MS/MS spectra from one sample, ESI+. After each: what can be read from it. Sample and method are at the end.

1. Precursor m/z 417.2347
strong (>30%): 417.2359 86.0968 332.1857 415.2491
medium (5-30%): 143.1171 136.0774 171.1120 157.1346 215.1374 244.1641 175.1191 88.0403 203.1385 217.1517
By mass alone: 157.1346 C8H17N2O+, 88.0403 C3H6NO2+, 86.0968 C5H12N+. Possible markers: 86.0968 (leucine or isoleucine immonium). No formula scored well. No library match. Retention time: 2.1 min.

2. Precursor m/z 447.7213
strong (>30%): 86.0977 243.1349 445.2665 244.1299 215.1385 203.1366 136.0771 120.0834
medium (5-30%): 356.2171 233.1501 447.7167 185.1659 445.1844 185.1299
By mass alone: 136.0771 C8H10NO+, 86.0977 C5H12N+. Possible markers: 136.0771 (tyrosine immonium), 86.0977 (leucine or isoleucine immonium). No formula scored well. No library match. Retention time: 2.1 min.

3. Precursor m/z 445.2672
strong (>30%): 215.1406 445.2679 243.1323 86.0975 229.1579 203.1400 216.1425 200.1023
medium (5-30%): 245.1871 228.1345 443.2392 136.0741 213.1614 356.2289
Likely formula C20H36N4O7 ([M+H]+, ion C20H37N4O7+). Estimated probability 0.84. Retention time: 2.1 min.
Fragment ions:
  m/z 86.0975 C5H12N+
  m/z 200.1023 C8H14N3O3+
  m/z 203.1400 C9H19N2O3+
  m/z 213.1614 C11H21N2O2+
  m/z 215.1406 C10H19N2O3+
  m/z 228.1345 C10H18N3O3+
  m/z 229.1579 C16H21O+
  m/z 243.1323 C11H19N2O4+
  m/z 245.1871 C12H25N2O3+
  m/z 445.2679 precursor

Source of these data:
Sample origin: Mus musculus
Instrument: Bruker impact HD (Q-TOF)
Preparation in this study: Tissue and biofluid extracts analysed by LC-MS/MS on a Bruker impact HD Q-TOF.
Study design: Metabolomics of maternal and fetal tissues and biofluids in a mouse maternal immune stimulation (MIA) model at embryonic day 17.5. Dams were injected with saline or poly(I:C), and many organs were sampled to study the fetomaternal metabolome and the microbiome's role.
Sample: time: embryonic day 17.5; treatment: poly(I:C) (maternal immune stimulation)
Dataset: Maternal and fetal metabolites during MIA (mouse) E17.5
